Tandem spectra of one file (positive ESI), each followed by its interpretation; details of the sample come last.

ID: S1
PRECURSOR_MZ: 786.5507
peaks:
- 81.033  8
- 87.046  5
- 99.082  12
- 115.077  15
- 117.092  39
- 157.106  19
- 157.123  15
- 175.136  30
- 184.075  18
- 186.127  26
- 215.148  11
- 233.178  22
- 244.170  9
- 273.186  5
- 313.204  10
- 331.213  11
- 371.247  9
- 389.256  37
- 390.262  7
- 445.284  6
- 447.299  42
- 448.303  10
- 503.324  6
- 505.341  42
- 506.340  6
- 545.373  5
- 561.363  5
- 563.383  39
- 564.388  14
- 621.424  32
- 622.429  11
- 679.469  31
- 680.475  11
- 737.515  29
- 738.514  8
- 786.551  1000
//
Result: A weak lead: PC O-36:6, C44H78NO7P, [M+Na]+. Another ion of the same compound would help confirm this. It comes off at 9.7 min.
Assigned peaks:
  m/z 786.551 precursor
  m/z 738.514 C43H74NNaO5P+ (CH4O2 lost)
  m/z 157.123 C9H17O2+
  m/z 117.092 C6H13O2+
  m/z 115.077 C6H11O2+
  m/z 99.082 C6H11O+

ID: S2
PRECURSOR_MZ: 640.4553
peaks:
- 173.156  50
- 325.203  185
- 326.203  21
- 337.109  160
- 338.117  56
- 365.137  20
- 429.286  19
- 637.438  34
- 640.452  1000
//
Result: Fragments with one fitting formula: 173.156 C10H21O2+. Formula candidates: C32H67NO9P+, score 0.14. It comes off at 9.9 min.

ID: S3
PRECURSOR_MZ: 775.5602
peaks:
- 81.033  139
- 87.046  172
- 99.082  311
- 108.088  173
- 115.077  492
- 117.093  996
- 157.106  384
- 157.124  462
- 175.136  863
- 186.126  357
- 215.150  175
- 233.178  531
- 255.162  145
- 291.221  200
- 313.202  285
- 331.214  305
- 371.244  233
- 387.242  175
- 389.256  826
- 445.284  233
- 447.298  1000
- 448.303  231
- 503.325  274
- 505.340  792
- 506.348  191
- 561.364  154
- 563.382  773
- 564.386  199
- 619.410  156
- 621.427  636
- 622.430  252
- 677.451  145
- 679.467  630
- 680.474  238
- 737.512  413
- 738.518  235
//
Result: Fragments with one fitting formula: 117.093 C6H13O2+, 115.077 C6H11O2+, 99.082 C6H11O+, 87.046 C4H7O2+. It comes off at 9.7 min.

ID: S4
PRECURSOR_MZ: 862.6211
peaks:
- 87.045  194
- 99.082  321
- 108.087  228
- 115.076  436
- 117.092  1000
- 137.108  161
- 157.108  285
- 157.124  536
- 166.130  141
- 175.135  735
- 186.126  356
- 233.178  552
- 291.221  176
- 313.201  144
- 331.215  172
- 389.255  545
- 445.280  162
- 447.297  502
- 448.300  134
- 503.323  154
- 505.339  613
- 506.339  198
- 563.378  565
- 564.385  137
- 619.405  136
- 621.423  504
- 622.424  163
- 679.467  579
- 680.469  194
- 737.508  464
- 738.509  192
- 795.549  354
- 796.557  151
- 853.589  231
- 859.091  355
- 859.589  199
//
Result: Fragments with one fitting formula: 157.124 C9H17O2+, 87.045 C4H7O2+. It comes off at 10.3 min.

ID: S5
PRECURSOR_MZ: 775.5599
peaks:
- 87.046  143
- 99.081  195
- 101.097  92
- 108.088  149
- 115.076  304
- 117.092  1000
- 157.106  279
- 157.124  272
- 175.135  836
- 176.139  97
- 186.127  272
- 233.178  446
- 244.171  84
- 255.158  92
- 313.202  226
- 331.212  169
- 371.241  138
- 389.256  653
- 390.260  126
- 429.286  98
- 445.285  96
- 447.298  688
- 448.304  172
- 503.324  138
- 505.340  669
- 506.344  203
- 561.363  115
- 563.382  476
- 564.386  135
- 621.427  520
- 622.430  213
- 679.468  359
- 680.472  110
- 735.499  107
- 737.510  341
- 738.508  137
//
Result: Fragments with one fitting formula: 157.124 C9H17O2+, 87.046 C4H7O2+. It comes off at 9.6 min.

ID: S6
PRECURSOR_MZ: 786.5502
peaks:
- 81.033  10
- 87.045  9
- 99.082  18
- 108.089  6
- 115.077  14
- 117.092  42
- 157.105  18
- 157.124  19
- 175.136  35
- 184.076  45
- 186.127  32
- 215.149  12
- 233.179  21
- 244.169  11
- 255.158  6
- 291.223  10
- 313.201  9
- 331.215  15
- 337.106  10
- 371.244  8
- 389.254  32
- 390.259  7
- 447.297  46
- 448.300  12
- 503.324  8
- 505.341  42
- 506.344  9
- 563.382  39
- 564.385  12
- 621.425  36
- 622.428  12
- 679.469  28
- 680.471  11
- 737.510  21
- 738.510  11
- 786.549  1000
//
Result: Best ion formula, uncertain: C44H78NNaO7P+. Another ion of the same compound would help confirm this. It comes off at 9.6 min.
Assigned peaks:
  m/z 786.549 precursor
  m/z 447.297 C25H45NaO3P+
  m/z 184.076 C12H10NO+
  m/z 157.124 C9H17O2+
  m/z 117.092 C6H13O2+
  m/z 115.077 C6H11O2+
  m/z 99.082 C6H11O+
  m/z 87.045 C4H7O2+
  m/z 81.033 C5H5O+

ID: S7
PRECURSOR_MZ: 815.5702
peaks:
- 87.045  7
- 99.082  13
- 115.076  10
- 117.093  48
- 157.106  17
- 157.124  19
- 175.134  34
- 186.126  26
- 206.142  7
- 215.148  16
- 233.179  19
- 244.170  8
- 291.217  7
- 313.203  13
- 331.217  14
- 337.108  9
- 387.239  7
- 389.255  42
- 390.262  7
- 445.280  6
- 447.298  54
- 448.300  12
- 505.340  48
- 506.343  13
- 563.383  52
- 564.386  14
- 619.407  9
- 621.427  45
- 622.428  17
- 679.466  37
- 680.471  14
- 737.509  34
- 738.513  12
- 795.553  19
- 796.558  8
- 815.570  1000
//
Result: Fragments with one fitting formula: 157.124 C9H17O2+, 87.045 C4H7O2+. It comes off at 9.8 min.

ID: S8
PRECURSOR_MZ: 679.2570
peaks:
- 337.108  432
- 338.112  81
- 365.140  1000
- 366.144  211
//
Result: Formula candidates: C33H43O15+, score 0.27. It comes off at 10.0 min.

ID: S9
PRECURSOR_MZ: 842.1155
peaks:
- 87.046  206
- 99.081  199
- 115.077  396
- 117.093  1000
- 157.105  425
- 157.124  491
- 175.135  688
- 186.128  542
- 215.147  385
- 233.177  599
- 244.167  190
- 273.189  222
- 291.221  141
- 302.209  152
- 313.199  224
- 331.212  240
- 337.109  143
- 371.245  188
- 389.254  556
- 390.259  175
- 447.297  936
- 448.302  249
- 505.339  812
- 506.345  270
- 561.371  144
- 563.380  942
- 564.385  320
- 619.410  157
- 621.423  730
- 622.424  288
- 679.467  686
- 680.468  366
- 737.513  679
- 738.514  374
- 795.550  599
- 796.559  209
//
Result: Fragments with one fitting formula: 157.124 C9H17O2+. It comes off at 10.0 min.

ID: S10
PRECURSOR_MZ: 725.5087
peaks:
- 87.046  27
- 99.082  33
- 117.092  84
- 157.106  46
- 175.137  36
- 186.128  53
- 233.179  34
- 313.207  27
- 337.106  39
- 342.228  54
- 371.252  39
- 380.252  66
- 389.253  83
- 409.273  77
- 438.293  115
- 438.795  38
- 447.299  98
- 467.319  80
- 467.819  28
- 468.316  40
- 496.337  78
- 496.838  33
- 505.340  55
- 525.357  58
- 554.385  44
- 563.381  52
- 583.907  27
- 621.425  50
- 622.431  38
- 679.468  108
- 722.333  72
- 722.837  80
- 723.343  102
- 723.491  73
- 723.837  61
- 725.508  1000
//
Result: Neutral losses: C2H6O to 679.468. Fragments with one fitting formula: 87.046 C4H7O2+. It comes off at 9.7 min.

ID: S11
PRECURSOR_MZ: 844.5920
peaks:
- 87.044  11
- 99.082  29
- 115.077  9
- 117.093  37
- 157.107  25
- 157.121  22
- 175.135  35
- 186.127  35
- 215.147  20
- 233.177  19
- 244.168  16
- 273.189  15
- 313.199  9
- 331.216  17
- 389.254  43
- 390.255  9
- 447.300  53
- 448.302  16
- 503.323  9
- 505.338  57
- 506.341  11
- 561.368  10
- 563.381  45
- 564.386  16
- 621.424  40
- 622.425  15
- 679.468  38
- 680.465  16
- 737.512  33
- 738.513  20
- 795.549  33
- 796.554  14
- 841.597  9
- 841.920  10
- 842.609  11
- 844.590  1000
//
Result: Fragments with one fitting formula: 115.077 C6H11O2+, 99.082 C6H11O+, 87.044 C4H7O2+. It comes off at 10.0 min.

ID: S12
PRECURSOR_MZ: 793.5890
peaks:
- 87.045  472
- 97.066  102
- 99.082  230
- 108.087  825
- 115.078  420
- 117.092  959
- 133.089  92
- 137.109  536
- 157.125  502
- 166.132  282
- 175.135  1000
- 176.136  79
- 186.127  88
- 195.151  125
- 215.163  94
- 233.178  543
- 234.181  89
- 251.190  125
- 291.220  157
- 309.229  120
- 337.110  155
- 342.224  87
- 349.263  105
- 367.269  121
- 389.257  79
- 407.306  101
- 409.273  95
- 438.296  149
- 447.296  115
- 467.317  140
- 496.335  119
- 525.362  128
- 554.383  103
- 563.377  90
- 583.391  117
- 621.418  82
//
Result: Fragments with one fitting formula: 137.109 C8H13N2+, 87.045 C4H7O2+. It comes off at 9.8 min.

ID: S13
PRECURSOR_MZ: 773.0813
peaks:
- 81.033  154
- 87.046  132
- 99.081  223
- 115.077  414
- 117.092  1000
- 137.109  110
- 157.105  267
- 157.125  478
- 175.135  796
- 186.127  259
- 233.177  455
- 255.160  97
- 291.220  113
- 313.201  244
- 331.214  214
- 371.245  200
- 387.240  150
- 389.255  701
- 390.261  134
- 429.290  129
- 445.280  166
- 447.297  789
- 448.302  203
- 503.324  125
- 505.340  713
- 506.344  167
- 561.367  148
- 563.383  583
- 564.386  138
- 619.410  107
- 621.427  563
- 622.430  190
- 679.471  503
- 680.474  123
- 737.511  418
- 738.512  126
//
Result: Fragments with one fitting formula: 137.109 C8H13N2+, 115.077 C6H11O2+, 87.046 C4H7O2+. It comes off at 9.7 min.

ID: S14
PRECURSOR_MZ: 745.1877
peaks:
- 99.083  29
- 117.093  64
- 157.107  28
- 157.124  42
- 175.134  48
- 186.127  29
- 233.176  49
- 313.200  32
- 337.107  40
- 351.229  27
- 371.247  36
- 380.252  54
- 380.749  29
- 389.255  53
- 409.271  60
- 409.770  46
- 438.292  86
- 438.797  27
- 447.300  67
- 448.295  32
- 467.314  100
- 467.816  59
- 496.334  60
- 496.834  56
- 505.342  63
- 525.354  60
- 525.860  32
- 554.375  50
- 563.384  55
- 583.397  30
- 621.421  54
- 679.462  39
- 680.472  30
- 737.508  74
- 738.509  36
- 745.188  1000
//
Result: Fragments with one fitting formula: 157.124 C9H17O2+, 117.093 C6H13O2+. It comes off at 10.2 min.

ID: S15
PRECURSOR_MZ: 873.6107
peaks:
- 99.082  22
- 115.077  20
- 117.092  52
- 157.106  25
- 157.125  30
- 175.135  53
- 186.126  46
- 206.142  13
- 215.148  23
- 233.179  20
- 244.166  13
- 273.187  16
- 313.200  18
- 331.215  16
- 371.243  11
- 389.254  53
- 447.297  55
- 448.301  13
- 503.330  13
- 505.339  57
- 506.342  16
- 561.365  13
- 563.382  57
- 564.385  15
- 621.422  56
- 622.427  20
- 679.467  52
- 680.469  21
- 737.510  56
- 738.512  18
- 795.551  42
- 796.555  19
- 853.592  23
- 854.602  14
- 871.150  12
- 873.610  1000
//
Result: Fragments with one fitting formula: 115.077 C6H11O2+, 99.082 C6H11O+. It comes off at 10.2 min.

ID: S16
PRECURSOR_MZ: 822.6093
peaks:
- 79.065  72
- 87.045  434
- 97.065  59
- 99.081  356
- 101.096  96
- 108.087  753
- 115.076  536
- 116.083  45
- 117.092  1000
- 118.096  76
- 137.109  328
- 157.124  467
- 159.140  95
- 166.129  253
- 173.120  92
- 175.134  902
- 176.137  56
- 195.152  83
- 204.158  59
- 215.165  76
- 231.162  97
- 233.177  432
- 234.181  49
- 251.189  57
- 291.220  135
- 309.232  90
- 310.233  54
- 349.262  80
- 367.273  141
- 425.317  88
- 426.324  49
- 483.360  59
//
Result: Fragments with one fitting formula: 137.109 C8H13N2+, 87.045 C4H7O2+. It comes off at 10.1 min.

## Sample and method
Sample origin: Homo sapiens
Mass spectrometer: maXis
Preparation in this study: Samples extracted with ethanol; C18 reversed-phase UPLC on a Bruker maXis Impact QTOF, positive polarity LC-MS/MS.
Material: oral cavity swab
Method: C18 RP-UPLC maXis Impact positive mode
Clinical group: healthy late preterm infant
